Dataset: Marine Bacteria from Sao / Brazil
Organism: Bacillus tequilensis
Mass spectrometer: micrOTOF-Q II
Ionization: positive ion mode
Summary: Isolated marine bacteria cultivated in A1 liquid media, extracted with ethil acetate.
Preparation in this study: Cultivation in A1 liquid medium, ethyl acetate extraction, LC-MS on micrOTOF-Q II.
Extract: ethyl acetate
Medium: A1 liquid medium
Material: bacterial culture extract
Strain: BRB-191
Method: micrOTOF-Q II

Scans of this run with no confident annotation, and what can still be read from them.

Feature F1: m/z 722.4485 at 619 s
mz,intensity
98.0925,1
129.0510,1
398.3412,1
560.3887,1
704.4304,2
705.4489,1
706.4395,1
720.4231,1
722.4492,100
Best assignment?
Best ion formula, uncertain: C39H64NO11+.

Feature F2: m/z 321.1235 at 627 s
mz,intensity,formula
128.0478,5,C9H6N+
129.0475,5,
130.0657,4,C9H8N+
156.0460,13,
285.1026,24,C19H13N2O+ loss of 2 H2O
286.1063,7,
303.1142,100,C19H15N2O2+ loss of H2O
304.1166,21,
321.1227,53,C19H17N2O3+ (precursor)
Best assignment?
Ion C19H17N2O3+, likely [M+H]+ of C19H16N2O3; structure open.

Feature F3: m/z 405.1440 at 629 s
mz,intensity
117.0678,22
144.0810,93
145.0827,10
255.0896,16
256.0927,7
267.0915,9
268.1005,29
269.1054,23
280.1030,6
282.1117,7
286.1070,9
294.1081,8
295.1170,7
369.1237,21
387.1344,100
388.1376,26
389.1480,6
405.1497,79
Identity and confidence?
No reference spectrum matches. Candidate ion formulas, none certain: C23H21N2O5+, score 0.73. Assuming C23H21N2O5+: peaks explained: 387.1344 C23H19N2O4+, 369.1237 C23H17N2O3+, 294.1081 C18H16NO3+, 286.1070 C16H16NO4+, 282.1117 C17H16NO3+, 269.1054 C19H13N2+, 267.0915 C19H11N2+, 255.0896 C18H11N2+, 144.0810 C10H10N+, 117.0678 C9H9+. Neutral losses: H2O to 387.1344, 2 H2O to 369.1237.

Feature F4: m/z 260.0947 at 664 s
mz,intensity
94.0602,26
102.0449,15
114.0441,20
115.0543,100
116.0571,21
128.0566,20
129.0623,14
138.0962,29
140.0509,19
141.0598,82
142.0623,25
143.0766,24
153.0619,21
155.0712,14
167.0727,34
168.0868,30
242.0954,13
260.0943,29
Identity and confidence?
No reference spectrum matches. Formula: undetermined. Fragments with one fitting formula: 115.0543 C9H7+.

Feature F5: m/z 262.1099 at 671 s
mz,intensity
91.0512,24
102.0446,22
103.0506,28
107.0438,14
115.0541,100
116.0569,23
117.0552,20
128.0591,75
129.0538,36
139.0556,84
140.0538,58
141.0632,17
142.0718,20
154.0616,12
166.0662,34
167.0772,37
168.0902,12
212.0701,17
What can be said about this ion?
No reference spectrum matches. Formula: undetermined. Fragments with one fitting formula: 115.0541 C9H7+.

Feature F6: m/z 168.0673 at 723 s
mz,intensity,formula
94.0566,20,
95.0567,7,
96.0412,45,
97.0464,17,
104.0516,5,
105.0551,5,
106.0257,6,
111.0285,8,
120.0420,7,
122.0604,77,C7H8NO+ loss of CH2O2
123.0599,10,
126.0528,100,C6H8NO2+ loss of C2H2O
127.0607,7,
150.0550,46,C8H8NO2+ loss of H2O
168.0712,22,
What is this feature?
Best ion formula, uncertain: C8H10NO3+.

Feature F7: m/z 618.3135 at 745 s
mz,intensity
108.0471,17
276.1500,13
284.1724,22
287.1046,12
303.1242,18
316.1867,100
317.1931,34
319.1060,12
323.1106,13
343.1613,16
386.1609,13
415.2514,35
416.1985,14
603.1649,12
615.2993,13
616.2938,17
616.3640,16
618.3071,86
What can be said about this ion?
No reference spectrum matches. Formula: undetermined.

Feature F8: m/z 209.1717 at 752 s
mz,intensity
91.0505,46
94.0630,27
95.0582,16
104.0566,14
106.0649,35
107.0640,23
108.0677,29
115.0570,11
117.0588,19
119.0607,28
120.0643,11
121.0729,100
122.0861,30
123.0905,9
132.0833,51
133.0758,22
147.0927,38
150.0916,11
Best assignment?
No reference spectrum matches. Formula: undetermined.
